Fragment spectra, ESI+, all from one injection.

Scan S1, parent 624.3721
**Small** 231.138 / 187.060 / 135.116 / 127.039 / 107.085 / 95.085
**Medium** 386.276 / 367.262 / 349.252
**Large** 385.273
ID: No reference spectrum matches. No formula scored well. Low-mass fragments fit 135.116 C10H15+, 127.039 C6H7O3+, 107.085 C8H11+, 95.085 C7H11+. RT 318 s.

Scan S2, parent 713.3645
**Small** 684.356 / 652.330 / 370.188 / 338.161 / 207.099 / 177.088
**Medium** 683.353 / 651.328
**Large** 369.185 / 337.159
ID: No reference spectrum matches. No formula scored well. Mass differences fit CH2O to 683.353. RT 320 s.

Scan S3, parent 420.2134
**Small** 301.179 [C19H25O3+ (C5H6NNaO lost)] / 269.187 [C17H26NaO+ (C7H5NO3 lost)] / 263.142 [C19H19O+ (C5H12NNaO3 lost)] / 237.127 [C17H17O+ (C7H14NNaO3 lost)] / 120.065 [C4H10NO3+] / 107.085 [C8H11+] / 95.085 [C7H11+] / 81.070 [C6H9+]
**Medium** 192.026 [C7H7NNaO4+]
**Large** 420.213 [C24H31NNaO4+ precursor]
ID: Likely formula C24H31NO4 ([M+Na]+, ion C24H31NNaO4+). Confidence 0.77. RT 320 s.

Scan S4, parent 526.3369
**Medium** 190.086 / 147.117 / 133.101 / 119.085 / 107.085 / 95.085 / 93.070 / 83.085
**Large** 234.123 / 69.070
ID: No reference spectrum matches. No formula scored well. Low-mass fragments fit 147.117 C11H15+, 133.101 C10H13+, 119.085 C9H11+, 107.085 C8H11+, 95.085 C7H11+, 93.070 C7H9+, 83.085 C6H11+, 69.070 C5H9+. RT 320 s.

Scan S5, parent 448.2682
**Medium** 430.259 [C25H36NO5+ (H2O lost)] / 292.154 [C16H22NO4+ (C9H16O2 lost)] / 256.133 [C16H18NO2+ (C9H20O4 lost)] / 242.153 [C16H20NO+] / 220.133 [C13H18NO2+] / 202.122 [C13H16NO+]
**Large** 448.269 [C25H38NO6+ precursor] / 392.065 / 278.174 [C16H24NO3+ (C9H14O3 lost)] / 260.164 [C16H22NO2+ (C9H16O4 lost)]
ID: Tentative composition C25H38NO6+. A better scan would help confirm this. Confidence 0.82. RT 321 s.

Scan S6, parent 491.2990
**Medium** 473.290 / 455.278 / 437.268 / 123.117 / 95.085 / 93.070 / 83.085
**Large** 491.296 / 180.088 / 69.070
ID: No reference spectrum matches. No formula scored well. Mass differences fit 2 H2O to 455.278, 3 H2O to 437.268. Low-mass fragments fit 123.117 C9H15+, 95.085 C7H11+, 93.070 C7H9+, 83.085 C6H11+, 69.070 C5H9+. RT 321 s.

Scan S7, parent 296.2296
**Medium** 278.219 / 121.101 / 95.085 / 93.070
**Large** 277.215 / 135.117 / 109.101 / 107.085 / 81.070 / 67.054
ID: Composition C18H31O3+; not identified further. What was isolated is the M+1 isotope of that ion. Confidence 0.98. RT 321 s.

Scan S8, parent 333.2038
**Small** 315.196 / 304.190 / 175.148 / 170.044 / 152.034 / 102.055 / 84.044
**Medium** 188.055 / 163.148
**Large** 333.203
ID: Tentative composition C18H30NaO4+. A better scan would help confirm this. RT 322 s.

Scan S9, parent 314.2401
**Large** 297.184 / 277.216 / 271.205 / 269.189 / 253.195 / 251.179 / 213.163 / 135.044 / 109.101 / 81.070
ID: Tentative composition C18H33O4+. What was isolated is the M+1 isotope of that ion. Confidence 0.72. RT 322 s.

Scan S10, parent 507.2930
**Medium** 489.282 [C28H41O7+ (H2O lost)] / 422.232 / 404.221 / 123.117 [C9H15+] / 95.085 [C7H11+] / 83.085 [C6H11+] / 81.070 [C6H9+] / 69.070 [C5H9+]
**Large** 507.296 [C28H43O8+ precursor] / 440.242
ID: Composition C28H43O8+; not identified further. Confidence 0.99. RT 322 s.

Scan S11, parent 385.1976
**Small** 367.262 / 246.154 / 244.138 / 161.132 / 135.117 / 95.085 / 81.070
**Medium** 245.151 [C14H22NaO2+ (C7H8O3 lost)] / 163.036 [C7H8NaO3+]
**Large** 385.197 [C21H30NaO5+ precursor]
ID: Likely formula C21H30O5 ([M+Na]+, ion C21H30NaO5+). Confidence 0.70. RT 322 s.
Possible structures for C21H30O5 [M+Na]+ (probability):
  Talarolutin A, CC1CC(=O)C2=C(O1)OC1(C)CCC3C(C)(C)C(O)CC(=O)C3(C)C1C2, p=0.06
  CC1CC(=O)C2=C(O1)OC1(C)CCC3(O)C(C)(C)CCC(=O)C3(C)C1C2, p=0.04
  none of these, p=0.90

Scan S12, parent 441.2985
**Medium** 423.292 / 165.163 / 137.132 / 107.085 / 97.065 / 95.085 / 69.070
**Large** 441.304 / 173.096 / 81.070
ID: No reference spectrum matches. Ranked ion formulas (unconfirmed): C28H41O4+, score 0.45. Low-mass fragments fit 165.163 C12H21+, 137.132 C10H17+, 107.085 C8H11+, 97.065 C6H9O+, 95.085 C7H11+, 81.070 C6H9+, 69.070 C5H9+. RT 322 s.

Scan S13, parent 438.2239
**Small** 395.201 / 367.226 [C24H31O3+ (H2NNaO2 lost)] / 283.169 [C19H23O2+ (C5H10NNaO3 lost)] / 210.037 [C7H9NNaO5+] / 174.067 / 163.111 [C11H15O+] / 121.101 / 69.070 [C5H9+]
**Medium** 394.198 [C22H29NNaO4+ (C2H4O lost)]
**Large** 438.224 [C24H33NNaO5+ precursor]
ID: Likely formula C24H33NO5 ([M+Na]+, ion C24H33NNaO5+). Confidence 0.89. RT 323 s.

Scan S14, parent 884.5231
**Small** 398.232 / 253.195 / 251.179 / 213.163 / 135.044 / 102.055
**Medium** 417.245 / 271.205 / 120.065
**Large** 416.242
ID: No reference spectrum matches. No formula scored well. Low-mass fragments fit 120.065 C4H10NO3+, 102.055 C4H8NO2+. RT 325 s.

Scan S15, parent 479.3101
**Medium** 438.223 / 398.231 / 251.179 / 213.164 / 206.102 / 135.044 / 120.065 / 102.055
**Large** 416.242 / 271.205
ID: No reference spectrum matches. Ranked ion formulas (unconfirmed): C26H43N2O6+, score 0.40. Low-mass fragments fit 120.065 C4H10NO3+, 102.055 C4H8NO2+. RT 326 s.

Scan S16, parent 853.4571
**Small** 395.201
**Medium** 439.227 / 394.198 [C22H29NNaO4+]
**Large** 438.224 [C24H33NNaO5+]
ID: Tentative composition C48H66N2NaO10+. This ion alone may not settle the call. Confidence 0.59. RT 329 s.

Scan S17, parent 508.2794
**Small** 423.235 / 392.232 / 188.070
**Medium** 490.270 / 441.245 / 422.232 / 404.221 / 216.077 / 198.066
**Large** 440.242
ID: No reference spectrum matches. Ranked ion formulas (unconfirmed): C29H38N3O5+, score 0.76. If right, neutral C29H37N3O5, [M+H]+. Assuming C29H38N3O5+: fragment formulas: 490.270 C29H36N3O4+, 440.242 C26H34NO5+, 422.232 C26H32NO4+, 404.221 C26H30NO3+, 392.232 C24H30N3O2+, 216.077 C11H10N3O2+, 198.066 C11H8N3O+, 188.070 C11H10NO2+. Mass differences fit H2O to 490.270. RT 329 s.

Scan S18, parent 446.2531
**Medium** 410.276 / 332.148 [C18H22NO5+ (C7H14O lost)] / 267.174 [C19H23O+ (C6H13NO5 lost)] / 260.128 [C15H18NO3+ (C10H18O3 lost)] / 85.065 [C5H9O+]
**Large** 427.282 / 409.272 / 285.184 [C19H25O2+ (C6H11NO4 lost)] / 276.159 [C16H22NO3+ (C9H14O3 lost)] / 258.148 [C16H20NO2+ (C9H16O4 lost)]
ID: Tentative composition C25H36NO6+. Confidence 0.63. RT 329 s.

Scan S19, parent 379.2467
**Medium** 189.163 [C14H21+ (C8H14O5 lost)] / 147.117 [C11H15+] / 133.101 [C10H13+] / 123.044 [C7H7O2+] / 119.085 [C9H11+] / 107.085 [C8H11+]
**Large** 109.101 [C8H13+] / 95.085 [C7H11+] / 81.070 [C6H9+] / 69.070 [C5H9+]
ID: Likely formula C22H34O5 ([M+H]+, ion C22H35O5+). Likely class: Prenol lipids. Confidence 0.85. RT 330 s.

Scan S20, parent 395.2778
**Medium** 352.190 / 335.256 / 261.221 [C18H29O+ (C5H10O4 lost)] / 121.101 / 117.054 [C5H9O3+] / 109.101 [C8H13+] / 93.070 [C7H9+]
**Large** 95.085 [C7H11+] / 81.070 [C6H9+] / 67.054 [C5H7+]
ID: Likely formula C23H38O5 ([M+H]+, ion C23H39O5+). Confidence 0.82. RT 330 s.

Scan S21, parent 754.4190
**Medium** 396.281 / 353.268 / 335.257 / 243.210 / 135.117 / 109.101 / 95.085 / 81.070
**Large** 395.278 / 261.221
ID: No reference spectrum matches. Ranked ion formulas (unconfirmed): C35H64NO16+, score 0.29. Low-mass fragments fit 135.117 C10H15+, 109.101 C8H13+, 95.085 C7H11+, 81.070 C6H9+. RT 331 s.

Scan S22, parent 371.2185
**Small** 292.226 / 232.175 / 164.040 / 138.055 / 100.112 / 95.085 / 81.070
**Medium** 231.172 [C14H24NaO+ (C7H8O3 lost)] / 163.036 [C7H8NaO3+]
**Large** 371.218 [C21H32NaO4+ precursor]
ID: Likely formula C21H32O4 ([M+Na]+, ion C21H32NaO4+). Confidence 0.90. RT 332 s.
Possible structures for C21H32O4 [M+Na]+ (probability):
  ACTG toxin B, CC(C)=CCC=C(C)C1CCC(C)(O)C1CC1=C(O)CCC(O)C1=O, p=0.06
  CC(C)=CCCC(C)C1(O)CCC2(C)OC3=C(CC21)C(=O)C(O)CC3, p=0.06
  Tricycloalternarene I, CC(C)=CCCC(C)(O)C1CCC2(C)OC3=C(CC12)C(=O)C(O)CC3, p=0.04
  none of these, p=0.84

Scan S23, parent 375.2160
**Medium** 296.258 / 268.263 / 250.253 / 229.122 [C15H17O2+ (C7H14O3 lost)] / 173.096 [C12H13O+] / 151.039 [C8H7O3+] / 95.087
**Large** 357.205 [C22H29O4+ (H2O lost)] / 339.195 [C22H27O3+ (2 H2O lost)] / 314.268
ID: Likely formula C22H30O5 ([M+H]+, ion C22H31O5+). Confidence 0.87. RT 333 s.

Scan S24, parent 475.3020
**Medium** 331.226 [C21H31O3+ (C7H12O3 lost)] / 294.279 / 191.106 [C12H15O2+] / 189.091 [C12H13O2+] / 127.075 [C7H11O2+] / 123.117 [C9H15+] / 81.070 [C6H9+]
**Large** 313.216 [C21H29O2+ (C7H14O4 lost)] / 241.122 [C16H17O2+] / 83.085 [C6H11+]
ID: Likely formula C28H42O6 ([M+H]+, ion C28H43O6+). Confidence 0.73. RT 335 s.

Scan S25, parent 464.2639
**Medium** 299.089 / 234.112 [C13H16NO3+] / 200.107 [C13H14NO+] / 180.065 [C9H10NO3+] / 162.055 [C9H8NO2+] / 120.044 [C7H6NO+] / 95.085 [C7H11+] / 85.065 [C5H9O+] / 81.070 [C6H9+]
**Large** 218.117 [C13H16NO2+]
ID: Tentative composition C25H38NO7+. Confidence 0.78. RT 335 s.

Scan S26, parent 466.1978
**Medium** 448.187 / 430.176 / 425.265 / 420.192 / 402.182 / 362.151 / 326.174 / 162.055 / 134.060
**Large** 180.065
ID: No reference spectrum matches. Ranked ion formulas (unconfirmed): C25H28N3O6+, score 0.14. Mass differences fit H2O to 448.187, 2 H2O to 430.176, CH2O2 to 420.192, CH2O2 + H2O to 402.182. RT 336 s.

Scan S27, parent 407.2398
**Small** 388.212 / 329.210 [C21H29O3+ (H7NaO3 lost)] / 121.101 / 119.085 [C9H11+] / 107.085 [C8H11+] / 95.085 [C7H11+] / 69.070 [C5H9+]
**Medium** 109.101 [C8H13+] / 81.070 [C6H9+]
**Large** 407.240 [C21H36NaO6+ precursor]
ID: Tentative composition C21H36NaO6+. A better scan would help confirm this. Confidence 0.75. RT 336 s.

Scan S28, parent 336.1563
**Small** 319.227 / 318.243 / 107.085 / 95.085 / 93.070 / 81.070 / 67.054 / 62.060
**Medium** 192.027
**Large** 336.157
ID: Tentative composition C19H23NNaO3+. This ion alone may not settle the call. RT 337 s.

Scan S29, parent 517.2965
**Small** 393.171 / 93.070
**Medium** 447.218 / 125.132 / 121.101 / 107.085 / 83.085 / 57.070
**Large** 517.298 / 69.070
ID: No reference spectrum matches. Ranked ion formulas (unconfirmed): C30H45O5S+, score 0.80. Assuming C30H45O5S+: fragment formulas: 447.218 C25H35O5S+, 393.171 C21H29O5S+, 125.132 C9H17+, 107.085 C8H11+, 93.070 C7H9+, 83.085 C6H11+, 69.070 C5H9+, 57.070 C4H9+. RT 337 s.

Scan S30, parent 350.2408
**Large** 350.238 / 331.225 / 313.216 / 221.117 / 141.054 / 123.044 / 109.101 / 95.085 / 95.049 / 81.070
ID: Tentative composition C21H33O4+. What was isolated is the M+1 isotope of that ion. Confidence 0.59. RT 337 s.

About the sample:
Organism or sample type: Alternaria
MS platform: Q Exactive
Study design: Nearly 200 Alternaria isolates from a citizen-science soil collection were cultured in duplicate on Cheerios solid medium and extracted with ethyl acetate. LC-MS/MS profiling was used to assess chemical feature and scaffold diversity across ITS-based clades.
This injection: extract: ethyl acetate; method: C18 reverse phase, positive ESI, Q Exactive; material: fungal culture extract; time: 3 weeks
Project: Chemical and Genetic Fungal Diversity
Keywords: LCMS, ALTERNARIA
